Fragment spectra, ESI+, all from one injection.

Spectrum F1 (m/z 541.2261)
107.0106  50 <C4H4NaO2+>
335.0942  999 <C11H20NaO10+>
497.2333  44 <C23H38NaO10+ (loss of CO2)>
541.2244  176 <precursor>
What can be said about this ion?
Ion formula probably C24H38NaO12+. Eluted at 5.1 min.

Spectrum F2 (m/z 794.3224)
137.0595  280 <C8H9O2+>
151.0389  151 <C8H7O3+>
151.0752  113 <C9H11O2+>
164.0832  85
167.0692  72 <C9H11O3+>
175.0386  89 <C10H7O3+>
176.0828  161 <C11H12O2+•>
177.0543  999 <C10H9O3+>
179.0704  106 <C10H11O3+>
193.0863  74 <C11H13O3+>
201.0544  349 <C12H9O3+>
211.0959  470 <C11H15O4+>
330.6850  69
337.0553  126 <C15H13O9+>
339.1215  427 <C20H19O5+>
351.1234  153 <C21H19O5+>
369.1322  242 <C21H21O6+>
745.6597  114
Which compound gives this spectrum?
Likely formula C38H48O17 ([M+NH4]+, ion C38H52NO17+). Likely class: Lignan glycosides. This scan alone may not settle the call. Eluted at 4.8 min.

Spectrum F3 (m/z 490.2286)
57.0342  50 <C3H5O+>
71.0497  563 <C4H7O+>
75.0446  40 <C3H7O2+>
83.0496  46 <C5H7O+>
85.0288  999 <C4H5O2+>
111.0444  42 <C6H7O2+>
129.0546  642 <C6H9O3+>
137.0596  135 <C8H9O2+>
145.0493  42
147.0650  219 <C6H11O4+>
164.0918  75 <C6H14NO4+>
165.0908  220 <C10H13O2+>
189.0906  65 <C12H13O2+>
What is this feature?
Tentatively Eugenol rutinoside, C=CCc1ccc(OC2OC(COC3OC(C)C(O)C(O)C3O)C(O)C(O)C2O)c(OC)c1 or a related isomer (C22H32O11, [M+NH4]+). Eluted at 4.9 min.
Structure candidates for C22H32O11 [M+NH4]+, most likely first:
  Eugenol rutinoside, C=CCc1ccc(OC2OC(COC3OC(C)C(O)C(O)C3O)C(O)C(O)C2O)c(OC)c1 0.35
  something else 0.65

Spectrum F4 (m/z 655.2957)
69.0341  54 <C4H5O+>
85.0289  373 <C4H5O2+>
97.0287  101 <C5H5O2+>
99.0447  40 <C5H7O2+>
109.0284  52 <C6H5O2+>
127.0389  194 <C6H7O3+>
145.0493  203
145.1008  56 <C11H13+>
151.0390  84 <C8H7O3+>
177.0549  43 <C10H9O3+>
181.0489  58 <C9H9O4+>
205.0854  55 <C12H13O3+>
295.1693  172 <C20H23O2+>
313.1791  999 <C20H25O3+>
331.0811  50 <C17H15O7+>
331.1897  763 <C20H27O4+>
493.2430  285 <C26H37O9+>
655.2996  60 <precursor>
Best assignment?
Ion formula probably C32H47O14+. Eluted at 4.7 min.

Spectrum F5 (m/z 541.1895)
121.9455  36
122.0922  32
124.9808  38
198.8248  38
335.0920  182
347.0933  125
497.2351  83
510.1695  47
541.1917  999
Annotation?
Ion formula C23H34NaO13+; adduct and structure open. This ion alone may not settle the call. Eluted at 4.7 min.

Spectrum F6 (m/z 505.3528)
119.0854  189 <C9H11+>
147.1165  200 <C11H15+>
159.1166  210 <C12H15+>
173.1322  359 <C13H17+>
175.1480  223 <C13H19+>
177.1632  265 <C13H21+>
187.1480  310 <C14H19+>
189.1633  224 <C14H21+>
191.1428  218 <C13H19O+>
199.1476  204 <C15H19+>
201.1637  352 <C15H21+>
203.1427  294 <C14H19O+>
205.1583  999 <C14H21O+>
405.3150  240 <C29H41O+>
423.3236  446 <C29H43O2+ (loss of CH6O4)>
451.3192  287 <C30H43O3+ (loss of 3 H2O)>
469.3316  327 <C30H45O4+ (loss of 2 H2O)>
487.3422  193 <C30H47O5+ (loss of H2O)>
Best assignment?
Tentatively Arjungenin, CC1(C)CCC2(C(=O)O)CCC3(C)C(=CCC4C5(C)CC(O)C(O)C(C)(CO)C5CCC43C)C2C1O or a related isomer (C30H48O6, [M+H]+). Likely class: Prenol lipids. Eluted at 4.9 min.
Structure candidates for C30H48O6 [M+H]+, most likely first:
  Myrianthic acid, CC1CCC2(C(=O)O)CCC3(C)C(=CCC4C5(C)CC(O)C(O)C(C)(CO)C5CCC43C)C2C1(C)O 0.15
  Arjungenin, CC1(C)CCC2(C(=O)O)CCC3(C)C(=CCC4C5(C)CC(O)C(O)C(C)(CO)C5CCC43C)C2C1O 0.10
  1,2,3,19-Tetrahydroxyurs-12-en-28-oic acid, CC1CCC2(C(=O)O)CCC3(C)C(=CCC4C5(C)C(O)C(O)C(O)C(C)(C)C5CCC43C)C2C1(C)O 0.04
  something else 0.71

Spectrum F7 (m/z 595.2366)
167.0702  25 <C9H11O3+>
195.1021  25 <C11H15O3+>
310.7046  19
337.0253  27
337.0583  27
337.0943  22
338.6810  20
367.1356  169 <C16H24NaO8+>
403.2892  22
405.8320  19
506.1779  23
595.2350  999 <precursor>
Which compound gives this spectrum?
Ion formula probably C27H40NaO13+. Eluted at 4.8 min.

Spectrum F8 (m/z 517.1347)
163.0387  999 <C9H7O3+>
181.0493  298 <C9H9O4+>
201.0546  42 <C12H9O3+>
319.0813  56 <C16H15O7+>
337.0907  118 <C16H17O8+>
What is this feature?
Likely formula C25H24O12 ([M+H]+, ion C25H25O12+). Eluted at 5.0 min.
Structure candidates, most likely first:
  Isochlorogenic acid A, O=C(C=Cc1ccc(O)c(O)c1)OC1CC(O)(C(=O)O)CC(OC(=O)C=Cc2ccc(O)c(O)c2)C1O as [M+H]+ 0.22
  COc1cc(C(=O)OC2CC(O)(C(=O)O)CC(O)C2OC(=O)C=Cc2ccc(O)c(O)c2)cc(OC)c1O as [M+H-H2O]+ 0.10
  COc1cc(C(=O)OC2C(O)CC(O)(C(=O)O)CC2OC(=O)C=Cc2ccc(O)c(O)c2)cc(OC)c1O as [M+H-H2O]+ 0.08
  COc1cc(C(=O)OC2C=C(C(=O)O)CC(OC(=O)C=Cc3ccc(O)c(O)c3)C2O)cc(OC)c1O as [M+H]+ (in silico) 0.03
  something else 0.57

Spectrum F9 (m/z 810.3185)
131.0491  80 <C9H7O+>
163.0753  183 <C10H11O2+>
167.0700  578 <C9H11O3+>
175.0385  81 <C10H7O3+>
177.0547  197 <C10H9O3+>
207.0648  999 <C11H11O4+>
227.0907  144 <C11H15O5+>
337.0191  57 <C14H9O10+>
337.0515  70
351.1073  67 <C17H19O8+>
369.1156  98
406.7482  56
531.3569  52
548.0036  53
745.6033  84
Best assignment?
Likely formula C38H48O18 ([M+NH4]+, ion C38H52NO18+). Eluted at 4.7 min.

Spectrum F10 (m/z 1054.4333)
85.0288  168 <C4H5O2+>
97.0286  44 <C5H5O2+>
127.0389  94 <C6H7O3+>
145.0493  246
163.0599  88 <C6H11O5+>
163.0751  72 <C10H11O2+>
195.1012  999 <C11H15O3+>
Identity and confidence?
Likely formula C23H34O13 ([2M+NH4]+, ion C46H72NO26+). Likely class: Fatty Acyls. This ion alone may not settle the call. Eluted at 4.6 min.

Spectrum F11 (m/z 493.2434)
69.0342  46 <C4H5O+>
85.0288  189 <C4H5O2+>
97.0289  59 <C5H5O2+>
103.0393  139 <C4H7O3+>
109.0288  55 <C6H5O2+>
127.0390  176 <C6H7O3+>
128.0423  53
145.0496  138
145.1011  98 <C11H13+>
151.0387  89 <C8H7O3+>
163.0590  71 <C6H11O5+>
164.0639  49
235.1478  54 <C18H19+>
277.1575  53
295.1681  177 <C20H23O2+>
313.1794  606 <C20H25O3+>
331.1889  185 <C20H27O4+>
493.2408  999 <precursor>
Best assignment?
Ion formula probably C26H37O9+. Eluted at 4.7 min.

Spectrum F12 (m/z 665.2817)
124.0759  46 <C7H10NO+>
204.0655  59 <C11H10NO3+>
259.1082  58 <C14H15N2O3+>
297.1223  48 <C17H17N2O3+>
301.1179  593 <C16H17N2O4+>
319.1284  999 <C16H19N2O5+>
329.1493  45 <C18H21N2O4+>
337.1392  135 <C16H21N2O6+>
What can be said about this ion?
Ion formula probably C34H41N4O10+. Likely class: Tetrapyrroles and derivatives. This scan alone may not settle the call. Eluted at 4.9 min.

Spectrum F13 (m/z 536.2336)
85.0288  370 <C4H5O2+>
97.0287  87 <C5H5O2+>
127.0389  155 <C6H7O3+>
145.0493  298
163.0600  64 <C6H11O5+>
163.0750  213 <C10H11O2+>
195.1013  999 <C11H15O3+>
What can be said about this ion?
Tentatively C=CCc1cc(OC)c(OC2OC(COC3OC(CO)C(O)C(O)C3O)C(O)C(O)C2O)c(OC)c1 or a related isomer (C23H34O13, [M+NH4]+). Eluted at 4.7 min.
Structure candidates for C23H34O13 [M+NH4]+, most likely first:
  C=CCc1cc(OC)c(OC2OC(COC3OC(CO)C(O)C(O)C3O)C(O)C(O)C2O)c(OC)c1 0.23
  something else 0.77

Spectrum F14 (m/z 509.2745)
85.0288  159 <C4H5O2+>
95.0859  49 <C7H11+>
97.0287  55 <C5H5O2+>
127.0389  67 <C6H7O3+>
131.0855  55 <C10H11+>
145.0494  54
157.1009  70 <C12H13+>
159.1166  128 <C12H15+>
183.1141  48
197.1323  60 <C15H17+>
211.1478  179 <C16H19+>
213.1634  507 <C16H21+>
231.1741  87 <C16H23O+>
251.1786  69 <C19H23+>
311.1997  103 <C21H27O2+>
329.2104  999 <C21H29O3+>
347.2210  655 <C21H31O4+>
509.2744  123 <precursor>
What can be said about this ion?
Likely formula C27H40O9 ([M+H]+, ion C27H41O9+). Eluted at 5.0 min.

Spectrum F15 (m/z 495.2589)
85.0288  165 <C4H5O2+>
97.0288  60 <C5H5O2+>
127.0389  99 <C6H7O3+>
131.0854  42 <C10H11+>
145.0494  82
183.1168  91 <C14H15+>
197.1324  152 <C15H17+>
199.1479  306 <C15H19+>
215.1430  53 <C15H19O+>
237.1633  171 <C18H21+>
251.1784  46 <C19H23+>
261.1640  42 <C20H21+>
271.1684  52 <C18H23O2+>
279.1740  82
297.1845  523 <C20H25O2+>
315.1950  999 <C20H27O3+>
333.2052  542 <C20H29O4+>
Identity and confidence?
Likely formula C26H38O9 ([M+H]+, ion C26H39O9+). Eluted at 4.8 min.

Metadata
Sample origin: Pachypodium succulentum
Acquired on: Orbitrap Fusion
This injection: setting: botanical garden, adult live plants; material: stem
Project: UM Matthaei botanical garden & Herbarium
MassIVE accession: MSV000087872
